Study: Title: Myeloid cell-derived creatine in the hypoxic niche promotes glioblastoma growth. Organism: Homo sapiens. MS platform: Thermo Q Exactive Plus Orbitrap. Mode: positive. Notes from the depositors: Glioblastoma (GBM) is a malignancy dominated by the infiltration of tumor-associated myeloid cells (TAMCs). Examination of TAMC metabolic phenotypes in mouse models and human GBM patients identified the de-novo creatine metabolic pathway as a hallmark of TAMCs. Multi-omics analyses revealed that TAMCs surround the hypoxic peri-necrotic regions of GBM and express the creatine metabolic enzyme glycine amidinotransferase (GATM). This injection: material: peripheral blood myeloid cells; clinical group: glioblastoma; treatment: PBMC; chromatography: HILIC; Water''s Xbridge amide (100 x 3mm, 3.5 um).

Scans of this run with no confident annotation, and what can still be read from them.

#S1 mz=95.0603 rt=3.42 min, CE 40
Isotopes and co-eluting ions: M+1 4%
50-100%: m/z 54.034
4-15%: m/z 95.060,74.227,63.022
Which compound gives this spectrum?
Ion formula C5H7N2+; adduct and structure open. Estimated probability 1.00.
Peaks: 95.060 precursor; 54.034 C3H4N+ (C2H3N lost)

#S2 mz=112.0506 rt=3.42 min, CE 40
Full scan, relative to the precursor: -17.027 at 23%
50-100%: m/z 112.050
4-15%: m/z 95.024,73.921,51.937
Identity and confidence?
C4H6N3O+; most likely C4H5N3O as [M+H]+. No structure assigned.

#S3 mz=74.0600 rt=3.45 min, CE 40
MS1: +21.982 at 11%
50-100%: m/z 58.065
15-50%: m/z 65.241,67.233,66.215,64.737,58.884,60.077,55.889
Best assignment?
Ion formula C3H8NO+; adduct and structure open. This scan alone may not settle the call. Much of the strong signal is not assigned to this ion.

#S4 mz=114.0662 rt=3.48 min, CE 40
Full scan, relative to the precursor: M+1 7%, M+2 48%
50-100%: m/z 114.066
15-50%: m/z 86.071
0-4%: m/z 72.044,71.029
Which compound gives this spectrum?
Tentatively Creatinine, CN1CC(=O)NC1=N or a related isomer (C4H7N3O, [M+H]+). Estimated probability 0.64.
Peaks: 114.066 precursor; 86.071 C3H8N3+ (CO lost); 72.044 C3H6NO+ (CH2N2 lost)
Structure candidates, most likely first: Creatinine, CN1CC(=O)NC1=N as [M+H]+, p=0.32; Creatine, CN(CC(=O)O)C(=N)N as [M+H-H2O]+, p=0.03; not listed, p=0.65

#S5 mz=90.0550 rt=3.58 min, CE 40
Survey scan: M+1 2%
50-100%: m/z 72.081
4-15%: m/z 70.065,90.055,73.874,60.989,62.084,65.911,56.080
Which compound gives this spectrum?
Ion formula C3H8NO2+; adduct and structure open. Much of the strong signal is not assigned to this ion.

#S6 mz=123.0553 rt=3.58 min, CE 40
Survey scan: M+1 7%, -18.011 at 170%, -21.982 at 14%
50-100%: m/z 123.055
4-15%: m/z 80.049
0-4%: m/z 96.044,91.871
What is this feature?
Tentatively Nicotinamide, NC(=O)c1cccnc1 or a related isomer (C6H6N2O, [M+H]+). Estimated probability 0.52.
Peaks: 123.055 precursor; 96.044 C5H6NO+ (HCN lost); 80.049 C5H6N+ (HNCO lost)
Structure candidates for C6H6N2O [M+H]+, most likely first: Nicotinamide, NC(=O)c1cccnc1, p=0.48; Isonicotinamide, NC(=O)c1ccncc1, p=0.19; not listed, p=0.33

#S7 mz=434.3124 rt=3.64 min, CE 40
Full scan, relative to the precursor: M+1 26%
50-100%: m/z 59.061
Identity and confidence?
Ion formula probably C23H40N5O3+. This ion alone may not settle the call. Estimated probability 0.64.
Peaks: 59.061 C2H7N2+

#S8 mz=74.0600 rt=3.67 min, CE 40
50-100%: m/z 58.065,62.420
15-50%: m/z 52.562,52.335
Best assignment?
Ion formula C3H8NO+; adduct and structure open. This scan alone may not settle the call. Much of the strong signal is not assigned to this ion.
